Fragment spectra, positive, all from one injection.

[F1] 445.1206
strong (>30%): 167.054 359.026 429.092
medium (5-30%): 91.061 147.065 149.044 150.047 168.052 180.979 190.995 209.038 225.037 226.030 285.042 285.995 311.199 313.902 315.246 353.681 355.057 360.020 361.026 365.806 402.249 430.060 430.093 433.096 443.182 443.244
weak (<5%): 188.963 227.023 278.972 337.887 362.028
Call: Reads as siloxane background ion. A better scan would help confirm this. Retention 12.4 min.

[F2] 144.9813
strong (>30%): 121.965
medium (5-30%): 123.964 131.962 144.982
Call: Reads as inorganic or metal-containing ion. Retention 13.1 min.

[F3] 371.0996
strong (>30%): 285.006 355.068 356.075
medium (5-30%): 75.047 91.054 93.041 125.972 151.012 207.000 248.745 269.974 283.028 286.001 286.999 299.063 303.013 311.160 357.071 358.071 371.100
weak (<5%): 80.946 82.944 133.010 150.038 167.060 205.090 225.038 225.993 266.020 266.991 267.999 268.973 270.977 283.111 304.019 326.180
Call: Reads as siloxane background ion. Retention 12.4 min.

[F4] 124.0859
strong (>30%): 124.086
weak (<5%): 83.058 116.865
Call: Best ion formula, uncertain: C6H10N3+. A better scan would help confirm this. Retention 13.2 min.

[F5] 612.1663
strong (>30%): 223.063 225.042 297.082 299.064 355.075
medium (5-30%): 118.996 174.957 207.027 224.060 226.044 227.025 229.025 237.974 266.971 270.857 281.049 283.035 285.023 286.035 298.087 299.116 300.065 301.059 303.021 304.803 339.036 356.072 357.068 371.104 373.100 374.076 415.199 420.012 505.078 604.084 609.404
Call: Reads as siloxane background ion. Retention 12.5 min.

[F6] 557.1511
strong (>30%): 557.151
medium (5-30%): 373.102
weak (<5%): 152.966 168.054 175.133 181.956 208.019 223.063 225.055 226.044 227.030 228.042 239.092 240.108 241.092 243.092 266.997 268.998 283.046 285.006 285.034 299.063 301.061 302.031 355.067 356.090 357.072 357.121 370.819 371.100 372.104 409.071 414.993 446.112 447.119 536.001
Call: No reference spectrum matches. No formula scored well. Retention 12.4 min.

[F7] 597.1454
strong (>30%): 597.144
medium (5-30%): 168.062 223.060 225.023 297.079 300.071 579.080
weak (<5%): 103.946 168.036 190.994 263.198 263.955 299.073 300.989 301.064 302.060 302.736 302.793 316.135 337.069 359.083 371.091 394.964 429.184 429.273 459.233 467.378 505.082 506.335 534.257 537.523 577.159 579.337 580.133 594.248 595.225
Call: Best ion formula, uncertain: C26H29O16+. Retention 12.6 min.

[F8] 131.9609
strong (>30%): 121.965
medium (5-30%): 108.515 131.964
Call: Reads as inorganic or metal-containing ion. A better scan would help confirm this. Retention 13.1 min.

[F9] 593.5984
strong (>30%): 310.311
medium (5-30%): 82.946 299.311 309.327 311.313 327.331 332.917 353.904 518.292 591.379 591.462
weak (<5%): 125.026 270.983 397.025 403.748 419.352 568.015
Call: Ion C38H77N2O2+, likely [M+H]+ of C38H76N2O2; structure open. A better scan would help confirm this. Retention 13.1 min.
Possible structures for C38H76N2O2 [M+H]+ (probability): CCCCCCCCCCCCCCCCCC(=O)NCCNC(=O)CCCCCCCCCCCCCCCCC: 40%; CC(C)CCCCCCCCCCCCCCC(=O)NCCNC(=O)CCCCCCCCCCCCCCC(C)C: 5%; something else: 55%

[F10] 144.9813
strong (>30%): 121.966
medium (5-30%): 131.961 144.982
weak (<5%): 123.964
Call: Reads as inorganic or metal-containing ion. Retention 12.3 min.

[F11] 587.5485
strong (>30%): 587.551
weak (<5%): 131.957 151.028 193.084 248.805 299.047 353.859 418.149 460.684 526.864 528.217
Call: Composition C36H72N2NaO2+; not identified further. This ion alone may not settle the call. Retention 13.1 min.

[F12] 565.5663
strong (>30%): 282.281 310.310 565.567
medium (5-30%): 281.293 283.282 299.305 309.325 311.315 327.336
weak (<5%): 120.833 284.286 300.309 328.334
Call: Fragments: 327.336 C20H43N2O+, 310.310 C20H40NO+, 299.305 C18H39N2O+, 282.281 C18H36NO+. [M+H]+ of C36H72N2O2; probably N-[2-(hexadecanoylamino)ethyl]octadecanamide, CCCCCCCCCCCCCCCCCC(=O)NCCNC(=O)CCCCCCCCCCCCCCC or a near isomer. Retention 13.1 min.
Possible structures for C36H72N2O2 [M+H]+ (probability): N-[2-(hexadecanoylamino)ethyl]octadecanamide, CCCCCCCCCCCCCCCCCC(=O)NCCNC(=O)CCCCCCCCCCCCCCC: 72%; something else: 28%

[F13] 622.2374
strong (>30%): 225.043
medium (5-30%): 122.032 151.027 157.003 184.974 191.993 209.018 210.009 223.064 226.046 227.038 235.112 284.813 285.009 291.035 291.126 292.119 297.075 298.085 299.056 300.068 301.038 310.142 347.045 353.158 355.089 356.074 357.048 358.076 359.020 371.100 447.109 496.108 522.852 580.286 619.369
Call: Reads as siloxane background ion. A better scan would help confirm this. Retention 12.9 min.

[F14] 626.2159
strong (>30%): 223.063 225.043 281.051 285.010 299.066 355.073 359.031 371.101
medium (5-30%): 91.057 149.044 167.052 207.032 209.011 221.079 224.064 226.046 227.024 228.043 266.996 268.974 283.029 286.011 297.081 298.085 300.060 301.053 341.015 356.067 356.344 357.058 360.027 372.093 373.105 429.079 445.118 447.115
Call: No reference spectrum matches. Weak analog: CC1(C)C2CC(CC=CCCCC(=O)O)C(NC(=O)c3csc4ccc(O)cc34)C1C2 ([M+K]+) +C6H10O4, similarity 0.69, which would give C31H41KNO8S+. No formula scored well. Retention 13.1 min.

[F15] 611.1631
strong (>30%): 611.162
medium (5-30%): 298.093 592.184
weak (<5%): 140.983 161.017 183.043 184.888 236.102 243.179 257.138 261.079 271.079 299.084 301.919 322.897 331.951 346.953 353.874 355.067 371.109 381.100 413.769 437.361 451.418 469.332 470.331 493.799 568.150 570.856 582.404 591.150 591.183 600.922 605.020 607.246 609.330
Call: Best ion formula, uncertain: C27H31O16+. A better scan would help confirm this. Retention 12.8 min.

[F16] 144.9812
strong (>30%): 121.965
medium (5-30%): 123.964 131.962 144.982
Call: Reads as inorganic or metal-containing ion. Retention 12.6 min.

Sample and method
Organism or sample type: Citrus sinensis
Instrument: maXis 4G
Preparation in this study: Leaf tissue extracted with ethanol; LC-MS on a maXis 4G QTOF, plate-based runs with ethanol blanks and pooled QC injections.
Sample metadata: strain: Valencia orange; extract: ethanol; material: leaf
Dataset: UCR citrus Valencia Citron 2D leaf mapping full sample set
